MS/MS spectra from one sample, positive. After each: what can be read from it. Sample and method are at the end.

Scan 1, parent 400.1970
Major [over 50%]: 179.071 [C10H11O3+],341.123 [C16H21O8+ (C3H9N lost)] | Moderate [15 to 50%]: 342.126,400.197 [precursor] | Minor [up to 15%]: 107.051,108.048,136.076 [C8H10NO+],171.150,180.072,182.082 [C9H12NO3+],317.109,365.136
Interpretation: Likely formula C19H30NO8 ([M]+, ion C19H30NO8+). Estimated probability 0.84. Retention time: 0.4 min.
Chance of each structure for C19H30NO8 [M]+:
C[N+](C)(C)CCOC(=O)Cc1ccc(OC2OC(CO)C(O)C(O)C2O)cc1 (in silico), p=21%
not listed, p=79%

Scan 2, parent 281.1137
Major [over 50%]: 120.081 [C8H10N+] | Minor [up to 15%]: 84.083,103.054 [C8H7+],121.085,150.076 [C5H12NO4+]
Interpretation: Tentatively H-phe-asp-oh, NC(Cc1ccccc1)C(=O)NC(CC(=O)O)C(=O)O or a related isomer (C13H16N2O5, [M+H]+). Class: Carboxylic acids and derivatives. Estimated probability 0.55. Retention time: 0.5 min.
Chance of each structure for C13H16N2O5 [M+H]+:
H-phe-asp-oh, NC(Cc1ccccc1)C(=O)NC(CC(=O)O)C(=O)O, p=55%
Asp-Phe, NC(CC(=O)O)C(=O)NC(Cc1ccccc1)C(=O)O, p=12%
not listed, p=33%

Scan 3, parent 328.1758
Major [over 50%]: 123.044 [C7H7O2+],155.070 [C8H11O3+],183.065 [C9H11O4+] | Moderate [15 to 50%]: 87.045,95.050 [C6H7O+],140.046 [C7H8O3+•],328.176 [precursor] | Minor [up to 15%]: 120.081 [C8H10N+],132.080 [C9H10N+],146.116,156.075,166.064,184.069,198.093,244.097 [C14H14NO3+ (C2H12O3 lost)],246.115,264.121,292.118
Interpretation: Tentative composition C16H26NO6+. Estimated probability 0.59. Retention time: 0.6 min.

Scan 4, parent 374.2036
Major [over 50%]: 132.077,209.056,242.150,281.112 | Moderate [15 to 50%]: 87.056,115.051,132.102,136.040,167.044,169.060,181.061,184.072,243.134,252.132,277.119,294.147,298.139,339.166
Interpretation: Losses from the precursor: H2O + NH3 to 339.166. By mass alone: 169.060 C7H9N2O3+, 87.056 C3H7N2O+. Retention time: 0.7 min.

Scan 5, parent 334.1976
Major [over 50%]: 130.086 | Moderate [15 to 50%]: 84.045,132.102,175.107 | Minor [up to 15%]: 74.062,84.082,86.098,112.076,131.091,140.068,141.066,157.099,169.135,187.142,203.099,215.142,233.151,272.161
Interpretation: By mass alone: 141.066 C6H9N2O2+, 84.082 C5H10N+, 84.045 C4H6NO+. Commonly read as 84.045 (glutamate or glutamine fragment), though other structures fit. Tentative formulas, best first: C14H28N3O6+ (score 0.08, explains 57%). Retention time: 1.2 min.

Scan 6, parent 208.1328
Major [over 50%]: 105.034 [C7H5O+],149.060 [C9H9O2+ (C3H9N lost)] | Minor [up to 15%]: 106.035,150.063
Interpretation: Tentatively Benzoylcholine, C[N+](C)(C)CCOC(=O)c1ccccc1 (C12H18NO2, [M]+). Class: Benzene and substituted derivatives. Estimated probability 0.67. Retention time: 1.6 min.
Chance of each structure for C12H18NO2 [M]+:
Benzoylcholine, C[N+](C)(C)CCOC(=O)c1ccccc1, p=67%
not listed, p=33%

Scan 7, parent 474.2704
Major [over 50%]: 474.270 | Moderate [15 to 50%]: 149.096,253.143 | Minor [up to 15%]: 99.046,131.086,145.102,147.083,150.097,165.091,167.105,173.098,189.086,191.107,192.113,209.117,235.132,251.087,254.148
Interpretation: By mass alone: 145.102 C11H13+, 131.086 C10H11+. Retention time: 1.9 min.

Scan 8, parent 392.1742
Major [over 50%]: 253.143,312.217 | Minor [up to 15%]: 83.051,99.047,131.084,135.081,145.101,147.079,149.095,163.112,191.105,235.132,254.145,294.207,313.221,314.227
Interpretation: Losses from the precursor: SO3 to 312.217. Tentative formulas, best first: C17H30NO7S+ (score 0.27, explains 63%). Retention time: 2.6 min.

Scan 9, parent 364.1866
Major [over 50%]: 166.087 [C9H12NO2+],171.113 [C8H15N2O2+] | Moderate [15 to 50%]: 70.066,120.083,153.104,199.108 [C9H15N2O3+],267.133 [C13H19N2O4+ (C5H7NO lost)] | Minor [up to 15%]: 71.072,86.097 [C5H12N+],126.096,157.129,167.088,172.115,181.096,203.121,221.128 [C12H17N2O2+],249.124 [C13H17N2O3+],364.184 [precursor]
Interpretation: Tentatively Pro-Thr-Phe, CC(O)C(NC(=O)C1CCCN1)C(=O)NC(Cc1ccccc1)C(=O)O or a related isomer (C18H25N3O5, [M+H]+). Estimated probability 0.51. Retention time: 2.8 min.
Chance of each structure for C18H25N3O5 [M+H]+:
Pro-Thr-Phe, CC(O)C(NC(=O)C1CCCN1)C(=O)NC(Cc1ccccc1)C(=O)O, p=36%
not listed, p=64%

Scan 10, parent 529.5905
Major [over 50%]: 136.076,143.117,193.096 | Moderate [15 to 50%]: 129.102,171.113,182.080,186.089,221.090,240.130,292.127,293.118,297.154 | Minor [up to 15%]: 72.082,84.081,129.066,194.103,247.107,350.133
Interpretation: By mass alone: 129.102 C6H13N2O+, 129.066 C5H9N2O2+, 84.081 C5H10N+, 72.082 C4H10N+. Retention time: 3.2 min.

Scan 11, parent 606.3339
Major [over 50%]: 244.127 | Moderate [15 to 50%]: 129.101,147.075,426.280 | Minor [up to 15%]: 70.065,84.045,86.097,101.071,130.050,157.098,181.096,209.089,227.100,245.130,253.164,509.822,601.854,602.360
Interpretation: By mass alone: 130.050 C5H8NO3+, 101.071 C4H9N2O+, 86.097 C5H12N+, 84.045 C4H6NO+, 70.065 C4H8N+. Retention time: 3.3 min.

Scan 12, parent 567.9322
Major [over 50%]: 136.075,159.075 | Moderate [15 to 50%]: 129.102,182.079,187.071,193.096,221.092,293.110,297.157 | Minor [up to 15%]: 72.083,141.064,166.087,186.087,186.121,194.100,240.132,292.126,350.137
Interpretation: No confident match or formula. Retention time: 3.3 min.

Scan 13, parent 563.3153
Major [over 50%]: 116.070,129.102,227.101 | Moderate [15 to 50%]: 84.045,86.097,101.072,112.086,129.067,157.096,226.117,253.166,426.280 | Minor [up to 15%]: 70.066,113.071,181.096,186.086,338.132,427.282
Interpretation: By mass alone: 116.070 C5H10NO2+, 113.071 C5H9N2O+, 101.072 C4H9N2O+, 86.097 C5H12N+, 84.045 C4H6NO+. Commonly read as 86.097 (leucine or isoleucine immonium), 84.045 (glutamate or glutamine fragment), though other structures fit. Retention time: 3.3 min.

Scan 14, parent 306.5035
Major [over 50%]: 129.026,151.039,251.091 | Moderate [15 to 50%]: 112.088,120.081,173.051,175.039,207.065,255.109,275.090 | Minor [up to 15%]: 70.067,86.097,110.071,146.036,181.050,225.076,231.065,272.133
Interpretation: By mass alone: 86.097 C5H12N+. Retention time: 3.4 min.

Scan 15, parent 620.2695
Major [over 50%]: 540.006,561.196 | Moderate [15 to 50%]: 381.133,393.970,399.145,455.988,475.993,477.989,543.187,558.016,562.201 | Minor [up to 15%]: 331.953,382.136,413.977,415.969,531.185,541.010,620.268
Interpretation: Losses from the precursor: C3H9N to 561.196. Retention time: 3.5 min.

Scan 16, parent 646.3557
Major [over 50%]: 226.118 [C10H16N3O3+],448.219 [C21H30N5O6+] | Moderate [15 to 50%]: 198.124 [C9H16N3O2+],449.223 | Minor [up to 15%]: 115.087 [C5H11N2O+],166.085 [C9H12NO2+],171.150 [C9H19N2O+],223.107 [C11H15N2O3+],227.121,251.089,283.140,333.155,334.140,351.166 [C16H23N4O5+],361.152,431.192 [C21H27N4O6+],432.196,450.220
Interpretation: [M+H]+ of C31H47N7O8; probably CC(C)C(N)C(=O)NC(C(=O)N1CCCC1C(=O)NC(CCC(N)=O)C(=O)NCC(=O)NC(Cc1ccccc1)C(=O)O)C(C)C or a near isomer. Class: Polypeptides. Estimated probability 0.77. Retention time: 3.6 min.
Chance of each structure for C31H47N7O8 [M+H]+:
CC(C)C(N)C(=O)NC(C(=O)N1CCCC1C(=O)NC(CCC(N)=O)C(=O)NCC(=O)NC(Cc1ccccc1)C(=O)O)C(C)C, p=77%
not listed, p=23%

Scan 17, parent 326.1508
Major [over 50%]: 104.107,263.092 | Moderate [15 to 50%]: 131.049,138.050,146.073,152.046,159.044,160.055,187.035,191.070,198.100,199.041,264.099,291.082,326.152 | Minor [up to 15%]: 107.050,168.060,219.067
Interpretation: By mass alone: 104.107 C5H14NO+. Commonly read as 104.107 (choline), though other structures fit. Retention time: 3.7 min.

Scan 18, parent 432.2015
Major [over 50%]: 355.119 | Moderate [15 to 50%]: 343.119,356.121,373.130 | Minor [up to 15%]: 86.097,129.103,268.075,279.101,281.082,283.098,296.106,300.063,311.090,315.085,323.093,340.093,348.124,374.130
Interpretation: By mass alone: 129.103 C6H13N2O+, 86.097 C5H12N+. Retention time: 3.8 min.

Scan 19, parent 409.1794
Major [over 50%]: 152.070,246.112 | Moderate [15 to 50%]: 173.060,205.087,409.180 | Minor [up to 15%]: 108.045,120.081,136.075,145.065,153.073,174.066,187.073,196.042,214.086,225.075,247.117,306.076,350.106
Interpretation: Losses from the precursor: C3H9N to 350.106. By mass alone: 120.081 C8H10N+, 108.045 C6H6NO+. Retention time: 3.9 min.

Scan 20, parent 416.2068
Major [over 50%]: 165.054 [C9H9O3+],207.065 [C11H11O4+],251.091 [C13H15O5+],357.133 [C20H21O6+ (C3H9N lost)] | Moderate [15 to 50%]: 107.049 [C7H7O+],121.028 [C7H5O2+] | Minor [up to 15%]: 166.058,192.041,208.068,211.075 [C14H11O2+],239.070 [C15H11O3+],252.095,253.087,263.092 [C14H15O5+],271.096 [C16H15O4+],285.112,358.137,416.207 [precursor]
Interpretation: Tentative composition C23H30NO6+. Estimated probability 0.55. Retention time: 4.1 min.

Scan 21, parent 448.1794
Major [over 50%]: 283.063 [C13H15O5S+],389.105 [C20H21O6S+ (C3H9N lost)] | Moderate [15 to 50%]: 107.049 [C7H7O+],251.037 [C12H11O4S+],281.047 [C13H13O5S+],390.109 | Minor [up to 15%]: 199.042 [C9H11O3S+],210.034,223.043 [C11H11O3S+],239.038 [C11H11O4S+],252.040,259.098 [C15H15O4+],265.051,267.030,282.055 [C13H14O5S+•],284.066,391.101,448.181 [precursor]
Interpretation: Tentative composition C23H30NO6S+. Estimated probability 0.66. Retention time: 4.1 min.
Chance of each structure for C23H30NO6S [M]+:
COc1cc(C=C(SCc2ccc(O)cc2)C(=O)OCC[N+](C)(C)C)cc(OC)c1O (in silico), p=15%
not listed, p=85%

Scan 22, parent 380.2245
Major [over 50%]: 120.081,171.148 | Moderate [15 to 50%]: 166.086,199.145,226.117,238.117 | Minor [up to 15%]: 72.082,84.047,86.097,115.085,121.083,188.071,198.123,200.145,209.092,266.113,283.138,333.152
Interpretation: By mass alone: 120.081 C8H10N+, 86.097 C5H12N+, 72.082 C4H10N+. Commonly read as 120.081 (phenylalanine immonium), though other structures fit. Retention time: 4.1 min.

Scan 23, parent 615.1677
Major [over 50%]: 207.066 [C11H11O4+],391.098 [C17H20NaO9+] | Moderate [15 to 50%]: 229.047 [C11H10NaO4+] | Minor [up to 15%]: 127.039 [C6H7O3+],175.038 [C10H7O3+],208.069,230.046,351.104 [C15H20NaO8+],351.136,370.124,373.087,392.102
Interpretation: Tentatively Disinapoyl Hexoside, COc1cc(C=CC(=O)OC2OC(CO)C(O)C(O)C2OC(=O)C=Cc2cc(OC)c(O)c(OC)c2)cc(OC)c1O or a related isomer (C28H32O14, [M+Na]+). Class: Cinnamic acids and derivatives. Estimated probability 0.67. Retention time: 4.4 min.
Chance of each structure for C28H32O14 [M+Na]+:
Disinapoyl Hexoside, COc1cc(C=CC(=O)OC2OC(CO)C(O)C(O)C2OC(=O)C=Cc2cc(OC)c(O)c(OC)c2)cc(OC)c1O, p=67%
COc1cc(C=CC(=O)OC2OC(CO)C(O)C(OC(=O)C=Cc3cc(OC)c(O)c(OC)c3)C2O)cc(OC)c1O, p=13%
COc1cc(C=CC(=O)OCC2OC(OC(=O)C=Cc3cc(OC)c(O)c(OC)c3)C(O)C(O)C2O)cc(OC)c1O, p=4%
not listed, p=16%

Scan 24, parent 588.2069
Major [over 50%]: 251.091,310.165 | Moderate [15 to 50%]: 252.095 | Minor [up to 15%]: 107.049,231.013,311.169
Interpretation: By mass alone: 107.049 C7H7O+. Tentative formulas, best first: C22H39NO15P+ (score 0.12, explains 100%). Retention time: 4.7 min.

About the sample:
Source given for the study: food metagenome
Instrument: maXis
Extract: ethanol-water (19:1)
Method: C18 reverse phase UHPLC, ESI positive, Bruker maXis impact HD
Food category: food_source_complex
Setting: solid material, frozen
Material: Mustard
Project: GFOP - Food - Beverage - Data set 1
Tags: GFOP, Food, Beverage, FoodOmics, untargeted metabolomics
